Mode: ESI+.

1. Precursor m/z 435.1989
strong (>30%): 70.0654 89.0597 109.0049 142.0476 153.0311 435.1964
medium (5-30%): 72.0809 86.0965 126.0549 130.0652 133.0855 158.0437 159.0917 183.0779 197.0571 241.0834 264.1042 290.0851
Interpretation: Low-mass fragments fit 159.0917 C10H11N2+, 130.0652 C9H8N+, 126.0549 C6H8NO2+, 89.0597 C4H9O2+, 86.0965 C5H12N+, 72.0809 C4H10N+, 70.0654 C4H8N+. Possible markers: 89.0597 (polyethylene glycol unit), 86.0965 (leucine or isoleucine immonium), 70.0654 (proline immonium). No confident formula. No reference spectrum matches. RT 109 s.

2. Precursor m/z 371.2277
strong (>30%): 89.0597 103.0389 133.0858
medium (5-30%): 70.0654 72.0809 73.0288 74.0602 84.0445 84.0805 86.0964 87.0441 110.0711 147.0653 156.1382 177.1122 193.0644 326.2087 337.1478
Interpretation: Low-mass fragments fit 156.1382 C9H18NO+, 147.0653 C6H11O4+, 110.0711 C5H8N3+, 103.0389 C4H7O3+, 89.0597 C4H9O2+, 87.0441 C4H7O2+, 86.0964 C5H12N+, 84.0805 C5H10N+, 84.0445 C4H6NO+, 74.0602 C3H8NO+, 73.0288 C3H5O2+, 72.0809 C4H10N+, 70.0654 C4H8N+. Possible markers: 89.0597 (polyethylene glycol unit), 70.0654 (proline immonium). Candidate ion formulas, none certain: C17H31N4O5+ (97% of fragment height). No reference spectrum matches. RT 110 s.

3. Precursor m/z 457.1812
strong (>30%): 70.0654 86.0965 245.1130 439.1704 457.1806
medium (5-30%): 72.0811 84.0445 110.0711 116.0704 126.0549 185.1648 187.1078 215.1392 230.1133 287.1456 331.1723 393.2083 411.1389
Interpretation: Losses from the precursor: H2O to 439.1704, C2H6O to 411.1389. Candidate ion formulas, none certain: C20H29N2O10+ (88% of fragment height); C21H25N6O6+ (91% of fragment height). If right, neutral C20H28N2O10, [M+H]+. Under C20H29N2O10+: fragments: 439.1704 C20H27N2O9+, 411.1389 C18H23N2O9+, 287.1456 C9H23N2O8+, 245.1130 C10H17N2O5+, 215.1392 C10H19N2O3+, 187.1078 C8H15N2O3+, 185.1648 C10H21N2O+, 126.0549 C6H8NO2+, 116.0704 C5H10NO2+, 86.0965 C5H12N+, 84.0445 C4H6NO+, 72.0811 C4H10N+, 70.0654 C4H8N+. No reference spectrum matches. RT 110 s.

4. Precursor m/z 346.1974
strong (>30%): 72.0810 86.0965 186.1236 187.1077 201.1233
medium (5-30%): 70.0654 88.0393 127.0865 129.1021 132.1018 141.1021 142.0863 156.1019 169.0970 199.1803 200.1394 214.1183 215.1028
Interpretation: [M+H]+ of C15H27N3O6; a weak lead is Asp-Leu-Val, CC(C)CC(NC(=O)C(N)CC(=O)O)C(=O)NC(C(=O)O)C(C)C or something close to it. RT 111 s.
Assigned peaks: 70.0654 C4H8N+; 72.0810 C4H10N+; 86.0965 C5H12N+; 88.0393 C3H6NO2+; 127.0865 C6H11N2O+; 129.1021 C6H13N2O+; 132.1018 C6H14NO2+; 141.1021 C7H13N2O+; 142.0863 C7H12NO2+; 156.1019 C8H14NO2+; 169.0970 C8H13N2O2+; 186.1236 C8H16N3O2+; 187.1077 C8H15N2O3+; 199.1803 C11H23N2O+; 200.1394 C9H18N3O2+; 201.1233 C9H17N2O3+; 214.1183 C9H16N3O3+; 215.1028 C9H15N2O4+
Candidates for C15H27N3O6 [M+H]+, with the chance of each: Asp-Leu-Val, CC(C)CC(NC(=O)C(N)CC(=O)O)C(=O)NC(C(=O)O)C(C)C 8%; Asp-Ile-Val, CCC(C)C(NC(=O)C(N)CC(=O)O)C(=O)NC(C(=O)O)C(C)C 7%; something else 85%

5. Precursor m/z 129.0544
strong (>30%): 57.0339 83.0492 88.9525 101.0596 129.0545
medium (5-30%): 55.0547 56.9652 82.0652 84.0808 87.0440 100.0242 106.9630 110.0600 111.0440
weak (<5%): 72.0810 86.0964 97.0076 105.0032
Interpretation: Losses from the precursor: H2O to 111.0440, CO to 101.0596, CH2O2 to 83.0492, C2H2O3 to 55.0547. Low-mass fragments fit 111.0440 C6H7O2+, 101.0596 C5H9O2+, 87.0440 C4H7O2+, 83.0492 C5H7O+, 57.0339 C3H5O+, 55.0547 C4H7+. No confident formula. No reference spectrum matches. RT 113 s.

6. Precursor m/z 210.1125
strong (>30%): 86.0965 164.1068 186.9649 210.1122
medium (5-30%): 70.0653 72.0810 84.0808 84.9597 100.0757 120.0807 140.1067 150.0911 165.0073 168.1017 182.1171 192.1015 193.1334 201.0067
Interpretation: Ion formula C11H16NO3+; adduct and structure open. RT 115 s.
Assigned peaks: 70.0653 C4H8N+; 72.0810 C4H10N+; 84.0808 C5H10N+; 86.0965 C5H12N+; 100.0757 C5H10NO+; 120.0807 C8H10N+; 140.1067 C8H14NO+; 150.0911 C9H12NO+; 164.1068 C10H14NO+; 168.1017 C9H14NO2+; 182.1171 C10H16NO2+; 192.1015 C11H14NO2+; 210.1122 precursor

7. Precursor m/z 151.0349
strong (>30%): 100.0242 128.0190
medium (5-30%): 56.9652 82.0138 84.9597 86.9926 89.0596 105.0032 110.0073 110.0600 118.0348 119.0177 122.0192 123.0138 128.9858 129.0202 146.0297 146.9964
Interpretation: Likely magnesium adduct ion: MgC5H7N2O2+. A better scan would help confirm this. RT 115 s.

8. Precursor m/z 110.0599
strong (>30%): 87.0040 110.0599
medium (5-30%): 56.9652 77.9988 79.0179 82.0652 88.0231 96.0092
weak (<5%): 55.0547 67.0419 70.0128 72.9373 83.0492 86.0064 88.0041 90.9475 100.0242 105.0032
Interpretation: Best ion formula, uncertain: C6H8NO+. Possibly formed in the source. Some main peaks are unassigned, so the spectrum may be mixed. RT 115 s.

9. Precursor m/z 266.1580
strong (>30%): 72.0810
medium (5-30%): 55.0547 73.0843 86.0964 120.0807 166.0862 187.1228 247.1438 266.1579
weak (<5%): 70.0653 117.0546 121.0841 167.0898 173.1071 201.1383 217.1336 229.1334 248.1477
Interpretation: Best ion formula, uncertain: C14H21N2O3+. What was isolated is the M+1 isotope of that ion. RT 117 s.

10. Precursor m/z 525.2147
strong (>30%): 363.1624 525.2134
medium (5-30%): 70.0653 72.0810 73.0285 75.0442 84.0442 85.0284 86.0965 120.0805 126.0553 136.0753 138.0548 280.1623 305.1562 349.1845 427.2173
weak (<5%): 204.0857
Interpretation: Losses from the precursor: C6H10O5 to 363.1624, C6H8O6 to 349.1845. Low-mass fragments fit 138.0548 C7H8NO2+, 126.0553 C6H8NO2+, 120.0805 C8H10N+, 86.0965 C5H12N+, 85.0284 C4H5O2+, 84.0442 C4H6NO+, 75.0442 C3H7O2+, 73.0285 C3H5O2+, 72.0810 C4H10N+, 70.0653 C4H8N+. Possible markers: 86.0965 (leucine or isoleucine immonium), 84.0442 (glutamate or glutamine fragment), 70.0653 (proline immonium). No confident formula. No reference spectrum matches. RT 119 s.

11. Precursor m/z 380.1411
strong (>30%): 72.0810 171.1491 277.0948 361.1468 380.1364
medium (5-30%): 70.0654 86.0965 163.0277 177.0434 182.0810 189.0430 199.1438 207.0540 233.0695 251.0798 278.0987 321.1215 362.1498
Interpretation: Low-mass fragments fit 171.1491 C9H19N2O+, 86.0965 C5H12N+, 72.0810 C4H10N+, 70.0654 C4H8N+. Possible markers: 86.0965 (leucine or isoleucine immonium), 70.0654 (proline immonium). No confident formula. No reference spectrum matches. RT 119 s.

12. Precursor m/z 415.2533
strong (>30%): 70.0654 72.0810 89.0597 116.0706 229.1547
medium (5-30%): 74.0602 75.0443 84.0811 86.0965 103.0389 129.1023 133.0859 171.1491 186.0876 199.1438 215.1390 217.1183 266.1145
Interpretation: Best ion formula, uncertain: C19H35N4O6+. RT 121 s.
Assigned peaks: 70.0654 C4H8N+; 72.0810 C4H10N+; 74.0602 C3H8NO+; 75.0443 C3H7O2+; 84.0811 C5H10N+; 86.0965 C5H12N+; 89.0597 C4H9O2+; 103.0389 C4H7O3+; 116.0706 C5H10NO2+; 129.1023 C6H13N2O+; 171.1491 C9H19N2O+; 186.0876 C7H12N3O3+; 199.1438 C10H19N2O2+; 215.1390 C10H19N2O3+; 217.1183 C9H17N2O4+; 229.1547 C11H21N2O3+

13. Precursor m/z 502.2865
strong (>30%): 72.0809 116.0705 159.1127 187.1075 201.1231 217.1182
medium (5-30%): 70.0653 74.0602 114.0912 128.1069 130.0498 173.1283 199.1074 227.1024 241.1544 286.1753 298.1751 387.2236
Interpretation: [M+H]+ of C22H39N5O8; a weak lead is CC(C)C(NC(=O)C(N)CO)C(=O)NC(C(=O)NC(C(=O)N1CCCC1C(=O)O)C(C)O)C(C)C or something close to it. Likely class: Carboxylic acids and derivatives. RT 122 s.
Assigned peaks: 70.0653 C4H8N+; 72.0809 C4H10N+; 74.0602 C3H8NO+; 114.0912 C6H12NO+; 116.0705 C5H10NO2+; 128.1069 C7H14NO+; 130.0498 C5H8NO3+; 159.1127 C7H15N2O2+; 173.1283 C8H17N2O2+; 187.1075 C8H15N2O3+; 199.1074 C9H15N2O3+; 201.1231 C9H17N2O3+; 217.1182 C9H17N2O4+; 227.1024 C10H15N2O4+; 241.1544 C12H21N2O3+; 286.1753 C13H24N3O4+; 298.1751 C14H24N3O4+; 387.2236 C17H31N4O6+
Candidates for C22H39N5O8 [M+H]+, with the chance of each: CC(C)C(NC(=O)C(N)CO)C(=O)NC(C(=O)NC(C(=O)N1CCCC1C(=O)O)C(C)O)C(C)C 16%; something else 84%

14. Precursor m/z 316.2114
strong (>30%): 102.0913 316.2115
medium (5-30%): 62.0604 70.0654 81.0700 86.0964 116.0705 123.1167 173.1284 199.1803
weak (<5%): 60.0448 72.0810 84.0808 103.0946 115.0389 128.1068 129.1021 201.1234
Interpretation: Likely formula C16H29NO5 ([M+H]+, ion C16H30NO5+). A better scan would help confirm this. RT 122 s.
Assigned peaks: 62.0604 C2H8NO+; 70.0654 C4H8N+; 81.0700 C6H9+; 84.0808 C5H10N+; 86.0964 C5H12N+; 102.0913 C5H12NO+; 116.0705 C5H10NO2+; 123.1167 C9H15+; 128.1068 C7H14NO+; 316.2115 precursor
Candidates for C16H29NO5 [M+H]+, with the chance of each: COC(=O)CCC(=O)OCCN1C(C)(C)CC(O)CC1(C)C 40%; C=C(CC(=O)OC)OOCCN1C(C)(C)CC(O)CC1(C)C 5%; COC(=O)CCC(=O)OCCN1C(C)(C)CCC(O)C1(C)C 3%; something else 52%

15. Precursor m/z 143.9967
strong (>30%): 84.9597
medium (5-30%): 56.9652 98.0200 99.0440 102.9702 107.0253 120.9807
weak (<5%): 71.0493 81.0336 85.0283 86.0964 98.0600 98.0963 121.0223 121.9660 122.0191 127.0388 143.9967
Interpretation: Likely inorganic or metal-containing ion. A better scan would help confirm this. RT 122 s.

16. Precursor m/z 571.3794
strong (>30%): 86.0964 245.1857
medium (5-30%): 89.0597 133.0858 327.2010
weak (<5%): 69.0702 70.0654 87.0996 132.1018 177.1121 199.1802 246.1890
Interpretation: Low-mass fragments fit 89.0597 C4H9O2+, 86.0964 C5H12N+. Possible markers: 86.0964 (leucine or isoleucine immonium). Candidate ion formulas, none certain: C26H55N2O11+ (91% of fragment height). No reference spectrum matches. RT 126 s.

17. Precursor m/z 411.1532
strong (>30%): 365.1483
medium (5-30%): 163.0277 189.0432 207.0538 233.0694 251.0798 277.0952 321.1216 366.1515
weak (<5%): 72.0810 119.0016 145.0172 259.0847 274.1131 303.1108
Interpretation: Losses from the precursor: CH2O2 to 365.1483. Candidate ion formulas, none certain: C14H27N4O8S+ (91% of fragment height). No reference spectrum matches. RT 126 s.

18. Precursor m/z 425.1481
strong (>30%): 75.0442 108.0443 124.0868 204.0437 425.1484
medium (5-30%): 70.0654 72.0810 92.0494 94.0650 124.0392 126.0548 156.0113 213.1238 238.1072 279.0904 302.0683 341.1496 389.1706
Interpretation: Likely formula C18H24N4O6S ([M+H]+, ion C18H25N4O6S+). RT 127 s.
Assigned peaks: 70.0654 C4H8N+; 72.0810 C4H10N+; 75.0442 C3H7O2+; 92.0494 C6H6N+; 94.0650 C6H8N+; 108.0443 C6H6NO+; 124.0392 C6H6NO2+; 124.0868 C6H10N3+; 126.0548 C6H8NO2+; 156.0113 C6H6NO2S+; 213.1238 C10H17N2O3+; 238.1072 C12H16NO4+; 279.0904 C12H15N4O2S+; 302.0683 C12H16NO6S+; 425.1484 precursor
Candidates for C18H24N4O6S [M+H]+, with the chance of each: Cc1cc(C)nc(NS(=O)(=O)c2ccc(NC3OC(C)C(O)C(O)C3O)cc2)n1 (in silico) 21%; something else 79%

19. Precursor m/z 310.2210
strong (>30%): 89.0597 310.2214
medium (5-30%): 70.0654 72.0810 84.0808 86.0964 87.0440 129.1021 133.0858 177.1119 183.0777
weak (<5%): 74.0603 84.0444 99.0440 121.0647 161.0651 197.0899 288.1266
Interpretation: Best ion formula, uncertain: C14H32NO6+. A better scan would help confirm this. RT 128 s.
Assigned peaks: 70.0654 C4H8N+; 72.0810 C4H10N+; 74.0603 C3H8NO+; 84.0444 C4H6NO+; 84.0808 C5H10N+; 86.0964 C5H12N+; 87.0440 C4H7O2+; 89.0597 C4H9O2+; 99.0440 C5H7O2+; 121.0647 C8H9O+; 177.1119 C8H17O4+; 310.2214 precursor

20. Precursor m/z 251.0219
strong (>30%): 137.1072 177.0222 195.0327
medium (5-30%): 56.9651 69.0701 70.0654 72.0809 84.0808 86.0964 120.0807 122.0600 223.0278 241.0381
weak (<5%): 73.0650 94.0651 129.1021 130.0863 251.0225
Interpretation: Likely calcium adduct ion: CaC10H11O5+. A better scan would help confirm this. RT 131 s.

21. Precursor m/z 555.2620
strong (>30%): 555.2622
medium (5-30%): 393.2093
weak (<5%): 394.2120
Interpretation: Likely formula C22H44O14 ([M+Na]+, ion C22H44NaO14+). RT 132 s.
Assigned peaks: 393.2093 C16H34NaO9+; 555.2622 precursor
Candidates for C22H44O14 [M+Na]+, with the chance of each: OCCOCCOCCOCCOCCOCCOCCOCCOC1OC(CO)C(O)C(O)C1O (in silico) 18%; something else 82%

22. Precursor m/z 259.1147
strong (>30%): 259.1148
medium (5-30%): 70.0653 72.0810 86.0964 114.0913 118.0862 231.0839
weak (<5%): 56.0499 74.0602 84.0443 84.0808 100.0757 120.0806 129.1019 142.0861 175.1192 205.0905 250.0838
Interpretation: Losses from the precursor: C2H4 to 231.0839. Low-mass fragments fit 142.0861 C7H12NO2+, 120.0806 C8H10N+, 118.0862 C5H12NO2+, 114.0913 C6H12NO+, 100.0757 C5H10NO+, 86.0964 C5H12N+, 84.0808 C5H10N+, 84.0443 C4H6NO+, 74.0602 C3H8NO+, 56.0499 C3H6N+. Possible markers: 86.0964 (leucine or isoleucine immonium), 84.0808 (lysine or pipecolate immonium). No confident formula. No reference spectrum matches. RT 133 s.

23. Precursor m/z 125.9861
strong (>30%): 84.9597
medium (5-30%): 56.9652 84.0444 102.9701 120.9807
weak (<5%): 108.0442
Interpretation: Likely calcium adduct ion: CaC3H4NO2+. RT 137 s.

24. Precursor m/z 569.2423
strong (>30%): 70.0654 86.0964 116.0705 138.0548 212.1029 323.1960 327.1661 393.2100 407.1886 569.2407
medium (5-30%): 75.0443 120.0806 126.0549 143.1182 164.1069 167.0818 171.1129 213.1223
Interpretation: Losses from the precursor: C6H10O5 to 407.1886, C6H8O6 to 393.2100. Low-mass fragments fit 171.1129 C8H15N2O2+, 167.0818 C8H11N2O2+, 164.1069 C10H14NO+, 143.1182 C7H15N2O+, 138.0548 C7H8NO2+, 126.0549 C6H8NO2+, 120.0806 C8H10N+, 116.0705 C5H10NO2+, 86.0964 C5H12N+, 75.0443 C3H7O2+, 70.0654 C4H8N+. Possible markers: 120.0806 (phenylalanine immonium), 86.0964 (leucine or isoleucine immonium), 70.0654 (proline immonium). No confident formula. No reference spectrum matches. RT 137 s.

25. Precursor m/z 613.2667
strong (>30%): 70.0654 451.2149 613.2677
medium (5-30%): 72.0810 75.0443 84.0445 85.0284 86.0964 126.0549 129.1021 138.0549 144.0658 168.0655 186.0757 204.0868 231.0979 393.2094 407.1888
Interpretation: Losses from the precursor: C6H10O5 to 451.2149. Low-mass fragments fit 168.0655 C8H10NO3+, 144.0658 C6H10NO3+, 138.0549 C7H8NO2+, 129.1021 C6H13N2O+, 126.0549 C6H8NO2+, 86.0964 C5H12N+, 85.0284 C4H5O2+, 84.0445 C4H6NO+, 75.0443 C3H7O2+, 72.0810 C4H10N+, 70.0654 C4H8N+. Possible markers: 86.0964 (leucine or isoleucine immonium), 84.0445 (glutamate or glutamine fragment), 70.0654 (proline immonium). No confident formula. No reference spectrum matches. RT 141 s.

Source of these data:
Organism or sample type: Homo sapiens
Acquired on: Q Exactive
Study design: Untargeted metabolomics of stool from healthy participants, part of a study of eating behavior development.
Sample metadata: extract: ethanol-water (9:1); material: stool; method: C18 RP-UHPLC, Q Exactive, positive mode; clinical group: healthy
Data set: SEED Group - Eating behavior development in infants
Keywords: Metabolomics
MassIVE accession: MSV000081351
